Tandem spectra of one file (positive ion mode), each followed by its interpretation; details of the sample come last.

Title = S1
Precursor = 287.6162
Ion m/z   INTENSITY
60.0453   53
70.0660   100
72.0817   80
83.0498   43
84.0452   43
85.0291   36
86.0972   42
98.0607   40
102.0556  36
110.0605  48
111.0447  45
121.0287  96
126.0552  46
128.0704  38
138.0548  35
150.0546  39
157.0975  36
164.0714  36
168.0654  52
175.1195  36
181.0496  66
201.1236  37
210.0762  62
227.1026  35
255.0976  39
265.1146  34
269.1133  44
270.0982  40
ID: Fragments with one fitting formula: 86.0972 C5H12N+, 85.0291 C4H5O2+, 84.0452 C4H6NO+, 83.0498 C5H7O+, 72.0817 C4H10N+, 70.0660 C4H8N+, 60.0453 C2H6NO+. Commonly read as 86.0972 (leucine or isoleucine immonium), 84.0452 (glutamate or glutamine fragment), 70.0660 (proline immonium), though other structures fit. No formula scored well. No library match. Retention time: 1.8 min.

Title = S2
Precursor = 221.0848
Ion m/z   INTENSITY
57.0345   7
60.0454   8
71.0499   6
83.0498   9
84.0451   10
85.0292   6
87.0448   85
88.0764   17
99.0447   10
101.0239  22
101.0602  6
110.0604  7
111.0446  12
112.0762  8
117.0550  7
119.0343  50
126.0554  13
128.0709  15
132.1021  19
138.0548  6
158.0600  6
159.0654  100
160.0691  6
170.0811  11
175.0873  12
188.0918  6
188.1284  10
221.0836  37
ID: Best ion formula, uncertain: C9H17O4S+. The call may need more than this one scan. Confidence 0.77. Retention time: 1.8 min.
Peak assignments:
  57.0345 C3H5O+
  71.0499 C4H7O+
  83.0498 C5H7O+
  85.0292 C4H5O2+
  87.0448 C4H7O2+
  99.0447 C5H7O2+
  101.0239 C4H5O3+
  101.0602 C5H9O2+
  111.0446 C6H7O2+
  117.0550 C5H9O3+
  119.0343 C4H7O4+
  159.0654 C7H11O4+ (loss of C2H6S)
  221.0836 precursor

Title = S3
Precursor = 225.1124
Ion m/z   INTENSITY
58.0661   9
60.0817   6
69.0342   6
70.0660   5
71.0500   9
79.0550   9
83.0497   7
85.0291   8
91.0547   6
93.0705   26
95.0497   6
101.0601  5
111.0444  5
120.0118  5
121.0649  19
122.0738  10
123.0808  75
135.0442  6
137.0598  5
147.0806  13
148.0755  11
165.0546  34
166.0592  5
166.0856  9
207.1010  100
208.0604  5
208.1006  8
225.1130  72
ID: Composition C12H17O4+; not identified further. Confidence 0.96. Retention time: 1.9 min.
Peak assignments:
  69.0342 C4H5O+
  71.0500 C4H7O+
  79.0550 C6H7+
  83.0497 C5H7O+
  85.0291 C4H5O2+
  91.0547 C7H7+
  93.0705 C7H9+
  95.0497 C6H7O+
  101.0601 C5H9O2+
  111.0444 C6H7O2+
  121.0649 C8H9O+
  135.0442 C8H7O2+ (loss of C4H10O2)
  137.0598 C8H9O2+ (loss of C4H8O2)
  147.0806 C10H11O+ (loss of C2H6O3)
  165.0546 C9H9O3+ (loss of C3H8O)
  225.1130 precursor

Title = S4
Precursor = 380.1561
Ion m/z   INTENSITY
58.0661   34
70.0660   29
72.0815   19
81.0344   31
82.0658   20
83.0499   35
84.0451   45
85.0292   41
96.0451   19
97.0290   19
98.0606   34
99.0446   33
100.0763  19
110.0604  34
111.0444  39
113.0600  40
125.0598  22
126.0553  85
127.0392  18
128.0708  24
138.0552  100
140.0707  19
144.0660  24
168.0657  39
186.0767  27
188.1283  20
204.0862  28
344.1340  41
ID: Best ion formula, uncertain: C15H26NO10+. Confidence 0.82. Retention time: 1.9 min.
Peak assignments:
  58.0661 C3H8N+
  70.0660 C4H8N+
  72.0815 C4H10N+
  81.0344 C5H5O+
  82.0658 C5H8N+
  83.0499 C5H7O+
  84.0451 C4H6NO+
  85.0292 C4H5O2+
  96.0451 C5H6NO+
  97.0290 C5H5O2+
  98.0606 C5H8NO+
  99.0446 C5H7O2+
  100.0763 C5H10NO+
  110.0604 C6H8NO+
  111.0444 C6H7O2+
  113.0600 C6H9O2+
  125.0598 C7H9O2+
  126.0553 C6H8NO2+
  127.0392 C6H7O3+
  128.0708 C6H10NO2+
  138.0552 C7H8NO2+
  140.0707 C7H10NO2+
  144.0660 C6H10NO3+
  168.0657 C8H10NO3+
  186.0767 C8H12NO4+
  188.1283 C9H18NO3+
  344.1340 C15H22NO8+ (loss of 2 H2O)

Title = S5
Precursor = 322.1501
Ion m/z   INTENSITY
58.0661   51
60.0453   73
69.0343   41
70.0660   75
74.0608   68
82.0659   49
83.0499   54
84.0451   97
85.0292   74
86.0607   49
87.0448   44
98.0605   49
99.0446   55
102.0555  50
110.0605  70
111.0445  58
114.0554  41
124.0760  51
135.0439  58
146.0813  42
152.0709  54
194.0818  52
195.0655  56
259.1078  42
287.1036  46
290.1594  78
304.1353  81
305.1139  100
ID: Best ion formula, uncertain: C13H24NO8+. Confidence 0.56. Retention time: 2.0 min.
Peak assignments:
  58.0661 C3H8N+
  60.0453 C2H6NO+
  69.0343 C4H5O+
  70.0660 C4H8N+
  74.0608 C3H8NO+
  82.0659 C5H8N+
  83.0499 C5H7O+
  84.0451 C4H6NO+
  85.0292 C4H5O2+
  86.0607 C4H8NO+
  87.0448 C4H7O2+
  98.0605 C5H8NO+
  99.0446 C5H7O2+
  102.0555 C4H8NO2+
  110.0605 C6H8NO+
  111.0445 C6H7O2+
  114.0554 C5H8NO2+
  124.0760 C7H10NO+
  135.0439 C8H7O2+
  146.0813 C6H12NO3+
  152.0709 C8H10NO2+
  194.0818 C10H12NO3+
  195.0655 C10H11O4+

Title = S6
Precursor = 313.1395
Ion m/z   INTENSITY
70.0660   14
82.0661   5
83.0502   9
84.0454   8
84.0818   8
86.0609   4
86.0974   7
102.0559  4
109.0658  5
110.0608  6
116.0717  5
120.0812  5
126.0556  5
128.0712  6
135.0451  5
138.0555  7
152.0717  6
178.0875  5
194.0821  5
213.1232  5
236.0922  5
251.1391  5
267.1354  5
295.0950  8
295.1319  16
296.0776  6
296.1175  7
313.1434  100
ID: Mass differences fit CH2O2 to 267.1354, C8H13NO5 to 110.0608. Fragments with one fitting formula: 152.0717 C8H10NO2+, 128.0712 C6H10NO2+, 126.0556 C6H8NO2+, 120.0812 C8H10N+, 116.0717 C5H10NO2+, 110.0608 C6H8NO+, 109.0658 C7H9O+, 102.0559 C4H8NO2+, 86.0974 C5H12N+, 86.0609 C4H8NO+, 84.0818 C5H10N+, 84.0454 C4H6NO+, 83.0502 C5H7O+, 82.0661 C5H8N+, 70.0660 C4H8N+. Commonly read as 120.0812 (phenylalanine immonium), 86.0974 (leucine or isoleucine immonium), 84.0818 (lysine or pipecolate immonium), though other structures fit. No formula scored well. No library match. Retention time: 2.1 min.

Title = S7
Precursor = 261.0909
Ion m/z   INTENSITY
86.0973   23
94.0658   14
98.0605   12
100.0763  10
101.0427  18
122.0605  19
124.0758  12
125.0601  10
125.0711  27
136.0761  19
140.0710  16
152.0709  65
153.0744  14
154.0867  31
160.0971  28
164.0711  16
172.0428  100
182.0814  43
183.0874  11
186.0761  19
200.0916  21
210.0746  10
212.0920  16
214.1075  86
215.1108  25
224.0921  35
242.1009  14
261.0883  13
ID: Best ion formula, uncertain: C10H17N2O4S+. The call may need more than this one scan. Confidence 0.66. Retention time: 2.3 min.
Peak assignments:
  86.0973 C5H12N+
  94.0658 C6H8N+
  98.0605 C5H8NO+
  100.0763 C5H10NO+
  101.0427 C5H9S+
  122.0605 C7H8NO+
  124.0758 C7H10NO+
  125.0601 C7H9O2+
  125.0711 C6H9N2O+
  136.0761 C8H10NO+
  140.0710 C7H10NO2+
  152.0709 C8H10NO2+
  154.0867 C8H12NO2+
  160.0971 C7H14NO3+
  164.0711 C9H10NO2+ (loss of CH7NO2S)
  172.0428 C7H10NO2S+ (loss of C3H7NO2)
  182.0814 C9H12NO3+ (loss of CH5NOS)
  186.0761 C8H12NO4+ (loss of C2H5NS)
  200.0916 C9H14NO4+ (loss of CH3NS)
  212.0920 C10H14NO4+ (loss of H3NS)
  214.1075 C10H16NO4+ (loss of HNS)
  261.0883 precursor

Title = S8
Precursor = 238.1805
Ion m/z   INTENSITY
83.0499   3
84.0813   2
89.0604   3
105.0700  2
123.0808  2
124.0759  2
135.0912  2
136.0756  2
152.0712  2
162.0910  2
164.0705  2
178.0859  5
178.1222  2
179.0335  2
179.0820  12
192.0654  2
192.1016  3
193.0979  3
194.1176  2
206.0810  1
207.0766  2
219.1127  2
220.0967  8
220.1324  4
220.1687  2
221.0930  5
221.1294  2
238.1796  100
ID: Best ion formula, uncertain: C14H24NO2+. Retention time: 2.4 min.

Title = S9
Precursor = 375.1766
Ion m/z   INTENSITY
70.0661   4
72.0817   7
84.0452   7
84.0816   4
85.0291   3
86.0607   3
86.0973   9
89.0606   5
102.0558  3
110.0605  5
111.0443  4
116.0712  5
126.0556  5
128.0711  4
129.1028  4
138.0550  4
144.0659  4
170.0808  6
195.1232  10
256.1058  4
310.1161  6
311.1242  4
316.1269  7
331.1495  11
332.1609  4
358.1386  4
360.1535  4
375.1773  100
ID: Best ion formula, uncertain: C16H27N2O8+. A better scan would help confirm this. Confidence 0.88. Retention time: 2.5 min.
Peak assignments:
  70.0661 C4H8N+
  72.0817 C4H10N+
  84.0452 C4H6NO+
  84.0816 C5H10N+
  85.0291 C4H5O2+
  86.0607 C4H8NO+
  86.0973 C5H12N+
  89.0606 C4H9O2+
  102.0558 C4H8NO2+
  110.0605 C6H8NO+
  111.0443 C6H7O2+
  116.0712 C5H10NO2+
  126.0556 C6H8NO2+
  128.0711 C6H10NO2+
  129.1028 C6H13N2O+
  138.0550 C7H8NO2+
  144.0659 C6H10NO3+
  170.0808 C8H12NO3+
  195.1232 C8H19O5+
  256.1058 C11H16N2O5+•
  310.1161 C14H18N2O6+•
  311.1242 C14H19N2O6+ (loss of C2H8O2)
  316.1269 C13H20N2O7+•
  331.1495 C14H23N2O7+ (loss of C2H4O)
  332.1609 C14H24N2O7+•
  360.1535 C15H24N2O8+•
  375.1773 precursor

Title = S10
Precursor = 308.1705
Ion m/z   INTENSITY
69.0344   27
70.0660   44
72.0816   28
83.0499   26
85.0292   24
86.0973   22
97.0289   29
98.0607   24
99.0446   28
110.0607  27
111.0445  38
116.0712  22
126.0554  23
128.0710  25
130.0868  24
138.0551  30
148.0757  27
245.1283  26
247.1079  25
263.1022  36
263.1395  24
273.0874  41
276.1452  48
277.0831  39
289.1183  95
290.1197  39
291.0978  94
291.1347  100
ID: Best ion formula, uncertain: C13H26NO7+. The call may need more than this one scan. Confidence 0.74. Retention time: 2.5 min.
Peak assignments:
  69.0344 C4H5O+
  83.0499 C5H7O+
  85.0292 C4H5O2+
  97.0289 C5H5O2+
  99.0446 C5H7O2+
  111.0445 C6H7O2+
  276.1452 C12H22NO6+ (loss of CH4O)

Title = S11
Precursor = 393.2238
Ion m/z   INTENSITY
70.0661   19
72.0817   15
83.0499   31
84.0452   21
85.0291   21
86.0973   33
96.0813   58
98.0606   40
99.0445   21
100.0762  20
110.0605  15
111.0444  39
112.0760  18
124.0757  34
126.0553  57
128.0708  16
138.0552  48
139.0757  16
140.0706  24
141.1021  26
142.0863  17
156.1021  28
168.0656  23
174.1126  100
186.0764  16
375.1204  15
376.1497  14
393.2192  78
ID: Fragments with one fitting formula: 110.0605 C6H8NO+, 100.0762 C5H10NO+, 99.0445 C5H7O2+, 98.0606 C5H8NO+, 96.0813 C6H10N+, 86.0973 C5H12N+, 85.0291 C4H5O2+, 84.0452 C4H6NO+, 83.0499 C5H7O+, 72.0817 C4H10N+, 70.0661 C4H8N+. Commonly read as 86.0973 (leucine or isoleucine immonium), 84.0452 (glutamate or glutamine fragment), 70.0661 (proline immonium), though other structures fit. Candidate ion formulas, none certain: C17H33N2O8+ (score 0.41, explains 100%). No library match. Retention time: 2.6 min.

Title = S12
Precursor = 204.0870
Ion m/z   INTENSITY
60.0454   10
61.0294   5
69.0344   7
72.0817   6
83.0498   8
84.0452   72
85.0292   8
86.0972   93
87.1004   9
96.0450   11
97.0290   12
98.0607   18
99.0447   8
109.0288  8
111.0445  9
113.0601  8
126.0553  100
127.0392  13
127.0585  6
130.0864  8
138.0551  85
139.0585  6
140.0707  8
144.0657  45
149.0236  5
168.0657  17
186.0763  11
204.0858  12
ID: [M+H-H2O]+ of C8H15NO6; probably N-acetylglucosamine, CC(=O)NC1C(O)OC(CO)C(O)C1O or a near isomer. Likely class: Organooxygen compounds. Confidence 0.74. Retention time: 2.6 min.
Chance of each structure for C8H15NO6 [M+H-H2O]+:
  N-acetylglucosamine, CC(=O)NC1C(O)OC(CO)C(O)C1O 44%
  N-Acetyl-D-Mannosamine, CC(=O)NC(C=O)C(O)C(O)C(O)CO 5%
  none of these 51%
Peak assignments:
  60.0454 C2H6NO+
  61.0294 C2H5O2+
  69.0344 C4H5O+
  72.0817 C4H10N+
  83.0498 C5H7O+
  84.0452 C4H6NO+
  85.0292 C4H5O2+
  86.0972 C5H12N+
  96.0450 C5H6NO+
  97.0290 C5H5O2+
  98.0607 C5H8NO+
  99.0447 C5H7O2+
  109.0288 C6H5O2+ (loss of C2H9NO3)
  111.0445 C6H7O2+ (loss of C2H7NO3)
  113.0601 C6H9O2+ (loss of C2H5NO3)
  126.0553 C6H8NO2+ (loss of C2H6O3)
  127.0392 C6H7O3+ (loss of C2H7NO2)
  130.0864 C6H12NO2+ (loss of C2H2O3)
  138.0551 C7H8NO2+ (loss of CH6O3)
  140.0707 C7H10NO2+ (loss of CH2O2 + H2O)
  144.0657 C6H10NO3+ (loss of C2H4O2)
  168.0657 C8H10NO3+ (loss of 2 H2O)
  186.0763 C8H12NO4+ (loss of H2O)
  204.0858 precursor

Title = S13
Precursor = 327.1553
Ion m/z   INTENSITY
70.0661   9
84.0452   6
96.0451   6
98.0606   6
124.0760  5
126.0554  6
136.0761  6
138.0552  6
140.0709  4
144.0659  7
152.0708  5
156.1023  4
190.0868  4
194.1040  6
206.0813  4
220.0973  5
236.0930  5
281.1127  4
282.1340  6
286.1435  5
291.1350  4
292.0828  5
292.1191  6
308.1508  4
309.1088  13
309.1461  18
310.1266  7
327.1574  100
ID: Ion C15H23N2O6+, likely [M+H]+ of C15H22N2O6; structure open. Confidence 0.79. Retention time: 2.7 min.
Peak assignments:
  70.0661 C4H8N+
  84.0452 C4H6NO+
  96.0451 C5H6NO+
  98.0606 C5H8NO+
  124.0760 C7H10NO+
  126.0554 C6H8NO2+
  136.0761 C8H10NO+
  138.0552 C7H8NO2+
  140.0709 C7H10NO2+
  144.0659 C6H10NO3+
  152.0708 C8H10NO2+
  156.1023 C8H14NO2+
  190.0868 C11H12NO2+
  194.1040 C7H16NO5+
  206.0813 C11H12NO3+
  220.0973 C12H14NO3+
  236.0930 C12H14NO4+ (loss of C3H9NO2)
  281.1127 C13H17N2O5+ (loss of C2H6O)
  282.1340 C14H20NO5+ (loss of CH3NO)
  286.1435 C14H22O6+•
  291.1350 C15H19N2O4+ (loss of 2 H2O)
  292.1191 C15H18NO5+ (loss of H2O + NH3)
  309.1461 C15H21N2O5+ (loss of H2O)
  327.1574 precursor

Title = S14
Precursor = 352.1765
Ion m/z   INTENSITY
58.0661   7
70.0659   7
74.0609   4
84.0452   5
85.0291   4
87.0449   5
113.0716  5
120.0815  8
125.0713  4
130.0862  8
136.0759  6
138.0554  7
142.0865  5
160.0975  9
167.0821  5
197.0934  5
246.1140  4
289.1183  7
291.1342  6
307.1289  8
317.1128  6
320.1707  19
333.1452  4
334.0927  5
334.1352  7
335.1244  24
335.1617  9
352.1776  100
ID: Fragments with one fitting formula: 160.0975 C7H14NO3+, 120.0815 C8H10N+, 113.0716 C5H9N2O+, 87.0449 C4H7O2+, 85.0291 C4H5O2+, 84.0452 C4H6NO+, 74.0609 C3H8NO+, 70.0659 C4H8N+, 58.0661 C3H8N+. Commonly read as 120.0815 (phenylalanine immonium), 84.0452 (glutamate or glutamine fragment), 70.0659 (proline immonium), though other structures fit. No formula scored well. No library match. Retention time: 2.9 min.

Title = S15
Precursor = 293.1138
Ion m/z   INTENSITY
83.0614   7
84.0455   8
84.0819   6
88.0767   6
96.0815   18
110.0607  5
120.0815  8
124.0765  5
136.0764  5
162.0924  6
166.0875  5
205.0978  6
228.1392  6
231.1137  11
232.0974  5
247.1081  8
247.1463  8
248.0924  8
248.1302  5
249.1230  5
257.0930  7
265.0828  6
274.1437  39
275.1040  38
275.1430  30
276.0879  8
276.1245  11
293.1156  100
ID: Best ion formula, uncertain: C14H17N2O5+. Confidence 0.72. Retention time: 2.9 min.
Peak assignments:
  83.0614 C4H7N2+
  84.0455 C4H6NO+
  84.0819 C5H10N+
  88.0767 C4H10NO+
  96.0815 C6H10N+
  110.0607 C6H8NO+
  120.0815 C8H10N+
  124.0765 C7H10NO+
  136.0764 C8H10NO+
  162.0924 C10H12NO+
  166.0875 C9H12NO2+
  205.0978 C11H13N2O2+ (loss of C3H4O3)
  231.1137 C13H15N2O2+ (loss of CH2O3)
  232.0974 C13H14NO3+ (loss of CH3NO2)
  247.1081 C13H15N2O3+ (loss of CH2O2)
  248.0924 C13H14NO4+ (loss of CH3NO)
  249.1230 C13H17N2O3+ (loss of CO2)
  257.0930 C14H13N2O3+ (loss of 2 H2O)
  265.0828 C12H13N2O5+ (loss of C2H4)
  275.1040 C14H15N2O4+ (loss of H2O)
  276.0879 C14H14NO5+ (loss of NH3)
  293.1156 precursor

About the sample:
Source given for the study: environmental samples
Method: laboratory 12
Extract: PPL solid-phase extraction
Material: marine dissolved organic matter, PPL extract
Title: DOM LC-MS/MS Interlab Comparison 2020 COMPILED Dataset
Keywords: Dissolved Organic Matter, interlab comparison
